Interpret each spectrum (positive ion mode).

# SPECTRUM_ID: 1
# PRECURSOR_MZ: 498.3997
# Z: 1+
83.086	2
85.101	52 "C6H13+"
87.044	6 "C4H7O2+"
89.060	100 "C4H9O2+"
99.117	4 "C7H15+"
103.075	5 "C5H11O2+"
117.091	3
131.070	4
131.107	2
133.086	62 "C6H13O3+"
141.164	3
177.112	22 "C8H17O4+"
195.122	2
199.206	3
221.138	3
229.217	4
239.149	4
243.232	4 "C15H31O2+"
283.175	18 "C12H27O7+"
327.202	6 "C14H31O8+ loss of C11H25N"
481.374	7 "C25H53O8+ loss of NH3"
Assignment: [M+NH4]+ of C25H52O8; a weak lead is CCCCCCCCCCCOCCOCCOCCOCCOCCOCCOCCO or something close to it. Confidence 0.50. It comes off at 641 s.

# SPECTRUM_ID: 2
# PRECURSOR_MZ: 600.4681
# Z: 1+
83.086	7 "C6H11+"
85.101	57 "C6H13+"
87.044	10 "C4H7O2+"
87.081	3
89.060	100 "C4H9O2+"
97.101	3
99.117	7 "C7H15+"
117.091	18 "C6H13O2+"
131.070	2
131.086	2
131.107	8 "C7H15O2+"
133.086	20 "C6H13O3+"
141.164	8 "C10H21+"
143.086	3
159.081	3
161.118	4
175.133	4
177.112	10 "C8H17O4+"
185.096	4 "C13H13O+"
185.190	7 "C12H25O+"
191.107	2
217.122	2
221.139	2
229.216	21 "C14H29O2+"
273.243	14 "C16H33O3+"
367.169	3
385.179	3
564.392	2
Assignment: [M+NH4]+ of C30H62O10; probably Polidocanol, CCCCCCCCCCCCOCCOCCOCCOCCOCCOCCOCCOCCOCCO or a near isomer. Confidence 0.86. It comes off at 645 s.

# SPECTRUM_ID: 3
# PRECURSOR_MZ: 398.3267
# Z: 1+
81.070	38 "C6H9+"
85.101	30 "C6H13+"
89.060	71
91.054	23 "C7H7+"
93.070	47 "C7H9+"
95.086	36 "C7H11+"
105.070	40 "C8H9+"
107.086	23 "C8H11+"
109.101	36 "C8H13+"
119.086	25 "C9H11+"
121.065	100 "C8H9O+"
121.101	21 "C9H13+"
122.069	25
131.086	40 "C10H11+"
133.086	27
133.101	42 "C10H13+"
143.086	32 "C11H11+"
151.112	20 "C10H15O+"
165.091	76 "C10H13O2+"
166.095	20
203.107	28 "C13H15O2+ loss of C10H29NO2"
227.128	85 "C12H19O4+ loss of C11H25N"
249.164	32
271.154	24
272.158	33
317.225	19
335.235	39
398.326	72 "C23H44NO4+ precursor"
Assignment: Ion C23H44NO4+, likely [M+NH4]+ of C23H40O4; structure open. A better scan would help confirm this. Confidence 0.83. It comes off at 649 s.

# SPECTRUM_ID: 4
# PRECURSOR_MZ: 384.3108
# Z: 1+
81.070	6 "C6H9+"
83.086	6 "C6H11+"
89.060	100
90.063	11
91.054	7 "C7H7+"
93.070	20 "C7H9+"
95.086	7 "C7H11+"
107.086	7 "C8H11+"
121.065	96 "C8H9O+"
121.101	7 "C9H13+"
122.068	46
131.086	20 "C10H11+"
133.086	33
134.089	9
145.122	11 "C8H17O2+"
147.081	7 "C10H11O+"
157.065	6 "C11H9O+"
165.091	53 "C10H13O2+"
166.095	28
209.117	10 "C12H17O3+ loss of C10H25NO"
210.121	10
227.105	61
227.128	48 "C12H19O4+ loss of C10H23N"
271.154	35
272.158	50
278.220	9
317.154	9
384.311	76 "C22H42NO4+ precursor"
Assignment: Ion C22H42NO4+, likely [M+NH4]+ of C22H38O4; structure open. Confidence 0.85. It comes off at 631 s.

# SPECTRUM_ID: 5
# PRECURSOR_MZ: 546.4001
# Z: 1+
85.101	20 "C6H13+"
87.044	11 "C4H7O2+"
89.060	100
91.054	3
93.070	7 "C7H9+"
105.070	3
107.086	3
109.101	3
119.086	3
121.065	40 "C8H9O+"
131.071	4
133.086	75
135.081	7 "C9H11O+"
147.081	13 "C10H11O+"
149.096	13 "C10H13O+"
163.112	7 "C11H15O+"
165.091	27 "C10H13O2+"
177.113	19
191.107	4
209.117	13 "C12H17O3+"
211.132	3
247.206	22 "C17H27O+"
273.221	3
291.232	37 "C19H31O2+"
315.180	3
335.258	8
403.233	19 "C20H35O8+ loss of C9H21N"
529.375	18 "C29H53O8+ loss of NH3"
Assignment: [M+NH4]+ of C29H52O8; a weak lead is CCCCCCCCCc1ccc(OCCOCCOCCOCCOCCOCCOCCO)cc1 or something close to it. Confidence 0.52. It comes off at 648 s.
Candidates for C29H52O8 [M+NH4]+, with the chance of each: CCCCCCCCCc1ccc(OCCOCCOCCOCCOCCOCCOCCO)cc1 22%; CCCCCCC(C)(C)c1ccc(OCCOCCOCCOCCOCCOCCOCCO)cc1 18%; something else 60%

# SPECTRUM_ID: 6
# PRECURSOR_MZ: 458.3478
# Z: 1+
85.101	24 "C6H13+"
87.044	4 "C4H7O2+"
89.060	87
91.054	3
93.070	9 "C7H9+"
95.049	2
119.049	2
121.065	78 "C8H9O+"
133.086	70
135.081	4 "C9H11O+"
139.076	2
147.081	12 "C10H11O+"
149.096	6 "C10H13O+"
163.112	4
165.091	55 "C10H13O2+"
177.113	11
209.117	23 "C12H17O3+"
227.128	6 "C12H19O4+"
247.206	19 "C17H27O+"
271.154	5 "C14H23O5+ loss of C11H25NO"
291.232	24
315.181	100 "C16H27O6+ loss of C9H21N"
335.258	3
441.322	29 "C25H45O6+ loss of NH3"
Assignment: [M+NH4]+ of C25H44O6; a weak lead is CCCCCCCCCc1ccc(OCCOCCOCCOCCOCCO)cc1 or something close to it. Confidence 0.51. It comes off at 649 s.
Candidates for C25H44O6 [M+NH4]+, with the chance of each: CCCCCCC(C)(C)c1ccc(OCCOCCOCCOCCOCCO)cc1 28%; CCCCCCCCCc1ccc(OCCOCCOCCOCCOCCO)cc1 14%; something else 58%

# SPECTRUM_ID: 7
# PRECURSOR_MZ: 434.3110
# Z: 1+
79.054	15 "C6H7+"
81.070	35 "C6H9+"
85.065	15 "C5H9O+"
87.044	14 "C4H7O2+"
89.060	41 "C4H9O2+"
91.888	15
93.070	46 "C7H9+"
95.085	37 "C7H11+"
99.044	15 "C5H7O2+"
105.070	23 "C8H9+"
107.086	29 "C8H11+"
109.101	28 "C8H13+"
111.080	15 "C7H11O+"
119.086	31 "C9H11+"
121.101	20 "C9H13+"
123.081	16 "C8H11O+"
123.117	20 "C9H15+"
133.086	15 "C6H13O3+"
133.101	63 "C10H13+"
135.117	77 "C10H15+"
137.096	17 "C9H13O+"
145.123	17 "C8H17O2+"
151.112	28 "C10H15O+"
153.128	15 "C10H17O+"
175.148	100 "C13H19+"
193.159	86 "C13H21O+"
199.169	38 "C12H23O2+"
227.007	16
Assignment: Ion C22H44NO7+, likely [M+NH4]+ of C22H40O7; structure open. Confidence 0.86. It comes off at 637 s.

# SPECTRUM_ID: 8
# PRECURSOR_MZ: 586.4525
83.086	3
85.101	26 "C6H13+"
87.044	7 "C4H7O2+"
89.060	100 "C4H9O2+"
99.117	3
117.091	4 "C6H13O2+"
131.107	9 "C7H15O2+"
133.086	43 "C6H13O3+"
141.164	3
171.080	4
177.112	13 "C8H17O4+"
185.096	2
185.190	3
221.138	2
229.216	10 "C14H29O2+"
239.149	3
259.133	2
273.243	7 "C16H33O3+"
283.175	4 "C12H27O7+"
357.210	2
385.205	3
415.254	6 "C18H39O10+ loss of C11H25N"
417.230	3
445.223	3
477.248	4
Assignment: [M+NH4]+ of C29H60O10; a weak lead is CCCCCCCCCCCOCCOCCOCCOCCOCCOCCOCCOCCOCCO or something close to it. Confidence 0.51. It comes off at 635 s.

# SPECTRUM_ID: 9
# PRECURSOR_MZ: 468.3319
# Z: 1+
89.060	2
103.039	3
109.101	11 "C8H13+"
127.112	21 "C8H15O+"
149.023	100 "C8H5O3+"
167.034	22 "C8H7O4+"
279.159	5 "C16H23O4+ loss of C10H23NO2"
Assignment: Best ion formula, uncertain: C26H46NO6+. Confidence 0.69. It comes off at 633 s.

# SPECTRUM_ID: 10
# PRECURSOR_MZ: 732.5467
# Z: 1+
87.044	13 "C4H7O2+"
89.060	100 "C4H9O2+"
105.070	2
113.060	2
117.091	3
131.070	2
133.086	69 "C6H13O3+"
177.112	18 "C8H17O4+"
221.138	2
467.240	2
527.268	2
547.334	9 "C24H51O13+ loss of C12H27N"
559.290	3
Assignment: [M+NH4]+ of C36H74O13; a weak lead is CCCCCCCCCCCCOCCOCCOCCOCCOCCOCCOCCOCCOCCOCCOCCOCCO or something close to it. Confidence 0.51. It comes off at 651 s.
Candidates for C36H74O13 [M+NH4]+, with the chance of each: CCCCCCCCCCCCOCCOCCOCCOCCOCCOCCOCCOCCOCCOCCOCCOCCO 51%; something else 49%

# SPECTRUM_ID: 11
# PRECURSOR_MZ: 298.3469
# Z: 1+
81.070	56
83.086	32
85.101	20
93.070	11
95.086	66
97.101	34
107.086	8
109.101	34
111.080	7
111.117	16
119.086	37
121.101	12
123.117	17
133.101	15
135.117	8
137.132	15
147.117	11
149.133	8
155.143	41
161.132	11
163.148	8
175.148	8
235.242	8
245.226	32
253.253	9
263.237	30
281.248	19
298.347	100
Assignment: Best ion formula, uncertain: C20H44N+. It comes off at 635 s.

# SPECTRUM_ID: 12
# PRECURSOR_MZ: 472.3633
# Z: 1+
81.070	14 "C6H9+"
89.060	36
91.054	10 "C7H7+"
93.070	15 "C7H9+"
95.086	14 "C7H11+"
107.086	13 "C8H11+"
109.101	17 "C8H13+"
119.086	13 "C9H11+"
121.065	33 "C8H9O+"
121.101	9 "C9H13+"
131.086	9 "C10H11+"
133.086	29
133.101	17 "C10H13+"
135.117	9 "C10H15+"
143.085	9 "C11H11+"
147.081	9 "C10H11O+"
151.112	9 "C10H15O+"
165.091	26 "C10H13O2+"
209.117	15 "C12H17O3+"
271.172	11
277.216	11
299.165	12
315.181	100 "C16H27O6+ loss of C10H23N"
331.191	21
373.203	8
391.209	10
427.306	48 "C24H43O6+ loss of C2H7N"
472.361	88 "C26H50NO6+ precursor"
Assignment: Ion C26H50NO6+, likely [M+NH4]+ of C26H46O6; structure open. Confidence 0.85. It comes off at 632 s.

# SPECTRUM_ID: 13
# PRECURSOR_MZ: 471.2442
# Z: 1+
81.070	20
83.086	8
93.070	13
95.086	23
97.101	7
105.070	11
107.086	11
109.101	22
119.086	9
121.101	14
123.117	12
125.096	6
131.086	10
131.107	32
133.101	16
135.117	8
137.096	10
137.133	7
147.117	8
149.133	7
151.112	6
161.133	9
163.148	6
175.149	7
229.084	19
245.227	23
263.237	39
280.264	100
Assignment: Low-mass fragments fit 163.148 C12H19+, 161.133 C12H17+, 151.112 C10H15O+, 149.133 C11H17+, 147.117 C11H15+, 137.133 C10H17+, 137.096 C9H13O+, 135.117 C10H15+, 133.101 C10H13+, 131.107 C7H15O2+, 131.086 C10H11+, 125.096 C8H13O+, 123.117 C9H15+, 121.101 C9H13+, 119.086 C9H11+, 109.101 C8H13+, 107.086 C8H11+, 105.070 C8H9+, 97.101 C7H13+, 95.086 C7H11+, 93.070 C7H9+, 83.086 C6H11+, 81.070 C6H9+. It comes off at 643 s.

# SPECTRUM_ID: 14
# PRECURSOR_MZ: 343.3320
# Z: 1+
81.070	59 "C6H9+"
83.086	27 "C6H11+"
93.070	37 "C7H9+"
95.086	62 "C7H11+"
97.101	29 "C7H13+"
105.034	42
107.086	29 "C8H11+"
109.101	45 "C8H13+"
119.086	23 "C9H11+"
121.101	54 "C9H13+"
123.117	47 "C9H15+"
129.055	40
133.101	38 "C10H13+"
135.117	39 "C10H15+"
151.112	20 "C10H15O+ loss of C10H28N2O"
161.133	24 "C12H17+ loss of C8H26N2O2"
163.075	60
175.148	24 "C13H19+ loss of C7H24N2O2"
231.138	100
241.122	48
263.237	20
275.237	23
293.248	60
298.274	84 "C18H36NO2+ loss of C2H7N"
299.258	48
305.248	50
311.165	46
325.216	20
Assignment: Best ion formula, uncertain: C20H43N2O2+. This spectrum alone may not be enough to confirm it. Confidence 0.68. It comes off at 634 s.

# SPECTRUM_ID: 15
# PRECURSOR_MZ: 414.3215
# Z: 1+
85.101	23 "C6H13+"
89.060	49
91.054	5 "C7H7+"
93.070	10 "C7H9+"
95.049	3
105.070	3
117.070	3
117.091	16 "C6H13O2+"
119.086	3
121.065	69 "C8H9O+"
133.086	24
145.065	11 "C10H9O+"
147.081	6 "C10H11O+"
159.081	3
165.091	45 "C10H13O2+"
167.086	3
177.112	6
183.102	4 "C10H15O3+"
189.091	7 "C12H13O2+"
209.117	11 "C12H17O3+"
227.127	3
245.133	8
247.206	6
263.143	12
271.154	100 "C14H23O5+ loss of C9H21N"
291.232	5
307.169	5
397.295	6 "C23H41O5+ loss of NH3"
Assignment: Ion C23H44NO5+, likely [M+NH4]+ of C23H40O5; structure open. Confidence 0.98. It comes off at 646 s.
Candidates for C23H40O5 [M+NH4]+, with the chance of each: CCCCCCC(C)(C)c1ccc(OCCOCCOCCOCCO)cc1 30%; something else 70%

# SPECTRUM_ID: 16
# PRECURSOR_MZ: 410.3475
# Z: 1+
83.086	6 "C6H11+"
85.101	40 "C6H13+"
87.044	6 "C4H7O2+"
89.060	100
97.101	2
99.117	3
103.075	3
117.091	4
131.107	8 "C7H15O2+"
133.086	9
141.164	3
147.102	3
177.112	9
185.190	3
229.216	18
273.242	3
335.279	2
393.321	13 "C21H45O6+ loss of NH3"
Assignment: [M+NH4]+ of C21H44O6; a weak lead is 2-[2-[2-[2-(2-undecoxyethoxy)ethoxy]ethoxy]ethoxy]ethanol, CCCCCCCCCCCOCCOCCOCCOCCOCCO or something close to it. Likely class: Organooxygen compounds. Confidence 0.51. It comes off at 639 s.

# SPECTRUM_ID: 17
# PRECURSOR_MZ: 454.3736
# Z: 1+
83.086	7 "C6H11+"
85.101	61 "C6H13+"
87.044	10 "C4H7O2+"
87.081	3
89.060	100 "C4H9O2+"
97.101	3
99.117	7 "C7H15+"
103.075	3
117.091	11 "C6H13O2+"
131.107	11 "C7H15O2+"
133.086	22 "C6H13O3+"
141.164	9 "C10H21+"
147.102	3
175.133	4
177.112	6 "C8H17O4+"
185.190	8 "C12H25O+"
191.128	3
221.138	2
229.216	19 "C14H29O2+"
273.243	16
437.348	13 "C23H49O7+ loss of NH3"
Assignment: [M+NH4]+ of C23H48O7; a weak lead is CCCCCCCCCCCOCCOCCOCCOCCOCCOCCO or something close to it. Confidence 0.51. It comes off at 638 s.

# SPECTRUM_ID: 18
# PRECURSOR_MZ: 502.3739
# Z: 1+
81.070	3
85.101	19 "C6H13+"
87.044	8 "C4H7O2+"
89.060	100
91.054	5 "C7H7+"
93.070	10 "C7H9+"
95.086	4
105.070	4
107.086	3
119.049	4
119.086	4 "C9H11+"
121.065	68 "C8H9O+"
121.101	3
133.086	68
135.080	12 "C9H11O+"
147.081	16 "C10H11O+"
149.096	15 "C10H13O+"
163.112	8 "C11H15O+"
165.091	46 "C10H13O2+"
177.113	17
191.106	3
209.117	16 "C12H17O3+"
247.206	18 "C17H27O+"
271.154	6 "C14H23O5+"
291.232	38
335.259	5
359.207	47 "C18H31O7+ loss of C9H21N"
485.348	26 "C27H49O7+ loss of NH3"
Assignment: [M+NH4]+ of C27H48O7; a weak lead is CCCCCCCCCc1ccc(OCCOCCOCCOCCOCCOCCO)cc1 or something close to it. Confidence 0.51. It comes off at 649 s.
Candidates for C27H48O7 [M+NH4]+, with the chance of each: CCCCCCC(C)(C)c1ccc(OCCOCCOCCOCCOCCOCCO)cc1 21%; CCCCCCCCCc1ccc(OCCOCCOCCOCCOCCOCCO)cc1 14%; something else 65%

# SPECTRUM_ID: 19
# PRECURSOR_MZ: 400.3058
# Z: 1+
89.060	43
93.070	8 "C7H9+"
95.049	2
121.065	71 "C8H9O+"
133.086	25
147.080	7 "C10H11O+"
165.091	45 "C10H13O2+"
177.112	6
183.101	4 "C10H15O3+"
199.073	3
209.117	12 "C12H17O3+ loss of C10H25NO2"
227.128	3
233.190	6
271.154	100 "C14H23O5+ from *c1ccc(OCCOCCOCCOCCO)cc1"
277.216	5
383.279	8 "C22H39O5+ loss of NH3"
Assignment: [M+NH4]+ of C22H38O5, probably Triton X-45(n=4), CC(C)(C)CC(C)(C)c1ccc(OCCOCCOCCOCCO)cc1. Likely class: Benzene and substituted derivatives. Confidence 0.79. It comes off at 630 s.
Candidates for C22H38O5 [M+NH4]+, with the chance of each: Triton X-45(n=4), CC(C)(C)CC(C)(C)c1ccc(OCCOCCOCCOCCO)cc1 79%; something else 21%

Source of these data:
Source given for the study: environmental samples
MS platform: Q Exactive
Study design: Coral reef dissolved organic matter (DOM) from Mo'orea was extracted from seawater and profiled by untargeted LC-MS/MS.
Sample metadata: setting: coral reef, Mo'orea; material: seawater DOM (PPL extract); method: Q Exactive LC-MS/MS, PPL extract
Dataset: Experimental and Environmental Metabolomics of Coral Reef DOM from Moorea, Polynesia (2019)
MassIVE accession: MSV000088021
